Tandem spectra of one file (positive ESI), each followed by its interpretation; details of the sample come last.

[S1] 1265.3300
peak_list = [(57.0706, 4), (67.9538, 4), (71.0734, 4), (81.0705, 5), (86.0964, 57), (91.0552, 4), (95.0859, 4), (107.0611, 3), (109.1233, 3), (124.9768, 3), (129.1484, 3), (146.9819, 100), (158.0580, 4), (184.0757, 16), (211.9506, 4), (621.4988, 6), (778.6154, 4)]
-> Low-mass fragments fit 86.0964 C5H12N+, 81.0705 C6H9+. It comes off at 401 s.

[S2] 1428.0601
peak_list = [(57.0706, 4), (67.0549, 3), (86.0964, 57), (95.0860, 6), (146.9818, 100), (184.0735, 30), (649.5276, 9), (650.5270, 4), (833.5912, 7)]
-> Low-mass fragments fit 95.0860 C7H11+, 86.0964 C5H12N+. It comes off at 349 s.

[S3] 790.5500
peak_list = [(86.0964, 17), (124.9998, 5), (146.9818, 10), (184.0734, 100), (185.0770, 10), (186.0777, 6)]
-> Tentatively the lipid PS 36:2 (C42H78NO10P, [M+H]+). The selected precursor is its M+2 isotope peak. It comes off at 337 s.

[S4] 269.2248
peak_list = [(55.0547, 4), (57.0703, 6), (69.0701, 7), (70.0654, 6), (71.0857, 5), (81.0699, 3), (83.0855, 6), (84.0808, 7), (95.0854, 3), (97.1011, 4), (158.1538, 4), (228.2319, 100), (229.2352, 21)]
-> Low-mass fragments fit 83.0855 C6H11+, 71.0857 C5H11+, 69.0701 C5H9+, 57.0703 C4H9+. It comes off at 336 s.

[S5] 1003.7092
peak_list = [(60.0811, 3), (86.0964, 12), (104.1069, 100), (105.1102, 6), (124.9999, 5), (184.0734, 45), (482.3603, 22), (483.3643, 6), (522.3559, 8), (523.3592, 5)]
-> Low-mass fragments fit 104.1069 C5H14NO+, 86.0964 C5H12N+. Commonly read as 104.1069 (choline), though other structures fit. It comes off at 311 s.

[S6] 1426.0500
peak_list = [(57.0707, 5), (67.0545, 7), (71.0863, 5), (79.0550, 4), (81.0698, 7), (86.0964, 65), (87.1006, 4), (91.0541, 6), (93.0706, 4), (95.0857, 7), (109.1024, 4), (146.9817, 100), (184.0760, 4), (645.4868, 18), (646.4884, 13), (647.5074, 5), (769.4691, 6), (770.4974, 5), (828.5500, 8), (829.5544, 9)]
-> Low-mass fragments fit 95.0857 C7H11+, 91.0541 C7H7+, 86.0964 C5H12N+, 81.0698 C6H9+, 67.0545 C5H7+. It comes off at 359 s.

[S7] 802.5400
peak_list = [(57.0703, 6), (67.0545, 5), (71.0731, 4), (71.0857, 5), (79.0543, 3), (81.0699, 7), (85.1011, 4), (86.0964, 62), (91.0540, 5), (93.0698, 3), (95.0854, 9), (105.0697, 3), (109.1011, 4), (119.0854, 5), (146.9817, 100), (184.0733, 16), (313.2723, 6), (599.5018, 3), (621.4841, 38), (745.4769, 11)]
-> Ion C44H78NNaO8P+, likely [M+Na]+ of C44H78NO8P; structure open. Likely class: Glycerophospholipids. This scan alone may not settle the call. It comes off at 377 s.
Peaks:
- 745.4769 C41H71NaO8P+ loss of C3H7N
- 313.2723 C19H37O3+
- 146.9817 C2H5NaO4P+
- 119.0854 C9H11+
- 95.0854 C7H11+
- 91.0540 C7H7+
- 86.0964 C5H12N+
- 85.1011 C6H13+
- 81.0699 C6H9+
- 71.0857 C5H11+
- 67.0545 C5H7+
- 57.0703 C4H9+

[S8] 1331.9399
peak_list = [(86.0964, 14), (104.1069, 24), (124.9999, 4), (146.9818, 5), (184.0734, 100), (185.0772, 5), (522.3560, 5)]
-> Low-mass fragments fit 104.1069 C5H14NO+, 86.0964 C5H12N+. Commonly read as 104.1069 (choline), though other structures fit. It comes off at 312 s.

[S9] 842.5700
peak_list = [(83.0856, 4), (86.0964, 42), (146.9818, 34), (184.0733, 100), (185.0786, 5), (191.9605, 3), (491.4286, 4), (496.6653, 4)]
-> Tentative composition C47H82NNaO8P+. Likely class: Glycerophospholipids. It comes off at 379 s.
Peaks:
- 146.9818 C2H5NaO4P+
- 86.0964 C5H12N+

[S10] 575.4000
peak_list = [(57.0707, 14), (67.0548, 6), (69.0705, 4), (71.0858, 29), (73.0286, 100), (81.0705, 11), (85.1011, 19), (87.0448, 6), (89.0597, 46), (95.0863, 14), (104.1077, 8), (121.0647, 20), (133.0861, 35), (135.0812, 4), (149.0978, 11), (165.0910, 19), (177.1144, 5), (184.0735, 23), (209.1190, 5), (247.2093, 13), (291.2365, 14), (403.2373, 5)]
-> Low-mass fragments fit 104.1077 C5H14NO+, 95.0863 C7H11+, 89.0597 C4H9O2+, 87.0448 C4H7O2+, 85.1011 C6H13+, 81.0705 C6H9+, 73.0286 C3H5O2+, 71.0858 C5H11+, 67.0548 C5H7+, 57.0707 C4H9+. Commonly read as 89.0597 (polyethylene glycol unit), though other structures fit. It comes off at 330 s.

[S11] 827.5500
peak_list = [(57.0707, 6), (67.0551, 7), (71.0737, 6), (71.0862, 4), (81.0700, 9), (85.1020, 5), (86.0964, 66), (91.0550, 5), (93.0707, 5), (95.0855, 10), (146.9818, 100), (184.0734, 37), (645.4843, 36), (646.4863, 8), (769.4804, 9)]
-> Low-mass fragments fit 95.0855 C7H11+, 86.0964 C5H12N+, 81.0700 C6H9+, 67.0551 C5H7+, 57.0707 C4H9+. It comes off at 429 s.

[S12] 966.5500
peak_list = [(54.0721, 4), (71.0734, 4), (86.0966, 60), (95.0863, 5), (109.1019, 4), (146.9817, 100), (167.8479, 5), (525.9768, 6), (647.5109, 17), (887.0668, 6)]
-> Low-mass fragments fit 95.0863 C7H11+, 86.0966 C5H12N+. Commonly read as 86.0966 (leucine or isoleucine immonium), though other structures fit. It comes off at 445 s.

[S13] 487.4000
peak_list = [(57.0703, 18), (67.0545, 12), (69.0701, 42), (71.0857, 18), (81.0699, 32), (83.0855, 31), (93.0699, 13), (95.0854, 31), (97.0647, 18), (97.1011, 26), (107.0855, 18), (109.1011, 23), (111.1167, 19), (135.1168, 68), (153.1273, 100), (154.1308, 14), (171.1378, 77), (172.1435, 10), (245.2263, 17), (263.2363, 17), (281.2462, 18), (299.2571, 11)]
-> Ranked ion formulas (unconfirmed): C28H55O6+ 0.77. Top candidate: [M+H]+ of C28H54O6. If C28H55O6+: peaks explained: 299.2571 C18H35O3+, 281.2462 C18H33O2+, 263.2363 C18H31O+, 245.2263 C18H29+, 171.1378 C10H19O2+, 153.1273 C10H17O+, 135.1168 C10H15+, 111.1167 C8H15+, 109.1011 C8H13+, 107.0855 C8H11+, 97.1011 C7H13+, 97.0647 C6H9O+, 95.0854 C7H11+, 93.0699 C7H9+, 83.0855 C6H11+, 81.0699 C6H9+, 71.0857 C5H11+, 69.0701 C5H9+, 67.0545 C5H7+, 57.0703 C4H9+. It comes off at 331 s.

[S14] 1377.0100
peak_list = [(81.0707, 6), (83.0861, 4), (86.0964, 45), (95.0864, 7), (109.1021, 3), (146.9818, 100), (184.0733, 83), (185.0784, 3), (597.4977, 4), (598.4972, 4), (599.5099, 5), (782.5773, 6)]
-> Low-mass fragments fit 95.0864 C7H11+, 86.0964 C5H12N+, 81.0707 C6H9+. It comes off at 347 s.

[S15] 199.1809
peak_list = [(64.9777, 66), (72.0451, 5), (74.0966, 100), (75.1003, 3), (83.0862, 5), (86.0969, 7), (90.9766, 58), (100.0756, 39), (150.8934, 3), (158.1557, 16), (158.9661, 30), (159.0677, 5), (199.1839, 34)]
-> Tentative composition C11H23N2O+. This spectrum alone may not be enough to confirm it. It comes off at 407 s.

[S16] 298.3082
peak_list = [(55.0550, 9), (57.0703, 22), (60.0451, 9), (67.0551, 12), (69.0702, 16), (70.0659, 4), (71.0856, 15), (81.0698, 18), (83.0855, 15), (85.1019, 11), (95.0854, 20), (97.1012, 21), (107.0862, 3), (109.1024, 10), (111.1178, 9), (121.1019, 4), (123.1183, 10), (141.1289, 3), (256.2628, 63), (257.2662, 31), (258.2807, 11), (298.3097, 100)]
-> Ion C19H40NO+, likely [M+H]+ of C19H39NO; structure open. It comes off at 349 s.
Peaks:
- 298.3097 C19H40NO+ precursor
- 258.2807 C16H36NO+ loss of C3H4
- 256.2628 C16H34NO+ loss of C3H6
- 121.1019 C9H13+
- 111.1178 C8H15+
- 107.0862 C8H11+
- 97.1012 C7H13+
- 95.0854 C7H11+
- 85.1019 C6H13+
- 83.0855 C6H11+
- 81.0698 C6H9+
- 71.0856 C5H11+
- 70.0659 C4H8N+
- 69.0702 C5H9+
- 67.0551 C5H7+
- 60.0451 C2H6NO+
- 57.0703 C4H9+
- 55.0550 C4H7+

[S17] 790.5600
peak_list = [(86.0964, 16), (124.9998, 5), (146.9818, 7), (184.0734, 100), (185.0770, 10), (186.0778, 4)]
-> Tentative composition C42H81NO10P+. This scan alone may not settle the call. It comes off at 314 s.
Peaks:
- 184.0734 C5H15NO4P+
- 124.9998 C2H6O4P+
- 86.0964 C5H12N+

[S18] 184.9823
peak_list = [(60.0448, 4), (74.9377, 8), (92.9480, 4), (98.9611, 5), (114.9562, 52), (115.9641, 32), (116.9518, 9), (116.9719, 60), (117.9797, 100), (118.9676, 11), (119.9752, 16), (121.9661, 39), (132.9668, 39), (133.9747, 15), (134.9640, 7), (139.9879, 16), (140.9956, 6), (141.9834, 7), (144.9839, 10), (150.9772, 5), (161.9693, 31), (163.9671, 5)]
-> Likely inorganic or metal-containing ion. It comes off at 403 s.

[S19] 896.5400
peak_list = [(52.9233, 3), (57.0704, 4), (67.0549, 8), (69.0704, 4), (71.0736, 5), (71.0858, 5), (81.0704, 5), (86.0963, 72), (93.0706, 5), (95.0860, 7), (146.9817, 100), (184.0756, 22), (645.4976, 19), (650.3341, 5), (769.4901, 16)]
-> Low-mass fragments fit 95.0860 C7H11+, 86.0963 C5H12N+, 67.0549 C5H7+. It comes off at 353 s.

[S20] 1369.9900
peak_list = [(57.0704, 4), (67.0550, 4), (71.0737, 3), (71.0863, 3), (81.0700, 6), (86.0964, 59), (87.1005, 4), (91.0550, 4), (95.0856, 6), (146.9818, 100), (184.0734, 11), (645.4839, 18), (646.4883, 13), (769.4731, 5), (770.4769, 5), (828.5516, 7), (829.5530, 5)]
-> Low-mass fragments fit 95.0856 C7H11+, 86.0964 C5H12N+, 81.0700 C6H9+. It comes off at 343 s.

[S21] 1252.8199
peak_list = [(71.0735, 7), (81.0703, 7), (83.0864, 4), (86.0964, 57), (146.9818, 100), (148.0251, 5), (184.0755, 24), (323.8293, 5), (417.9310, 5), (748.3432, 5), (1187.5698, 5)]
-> Low-mass fragments fit 86.0964 C5H12N+, 81.0703 C6H9+. It comes off at 399 s.

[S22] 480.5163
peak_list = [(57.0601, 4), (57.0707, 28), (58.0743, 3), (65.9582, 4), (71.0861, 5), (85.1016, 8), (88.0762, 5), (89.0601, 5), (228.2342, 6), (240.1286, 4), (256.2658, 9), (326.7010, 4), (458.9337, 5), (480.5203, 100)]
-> Low-mass fragments fit 89.0601 C4H9O2+, 88.0762 C4H10NO+, 85.1016 C6H13+, 71.0861 C5H11+, 57.0707 C4H9+. Commonly read as 89.0601 (polyethylene glycol unit), though other structures fit. It comes off at 416 s.

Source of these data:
Source: Homo sapiens
Mass spectrometer: Q Exactive
Study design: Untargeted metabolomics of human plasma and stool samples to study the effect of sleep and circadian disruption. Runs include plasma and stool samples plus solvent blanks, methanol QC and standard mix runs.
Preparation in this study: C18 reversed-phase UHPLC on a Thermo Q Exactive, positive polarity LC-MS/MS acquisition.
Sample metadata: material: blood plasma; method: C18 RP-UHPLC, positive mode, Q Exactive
Dataset: ONR HumanStudy
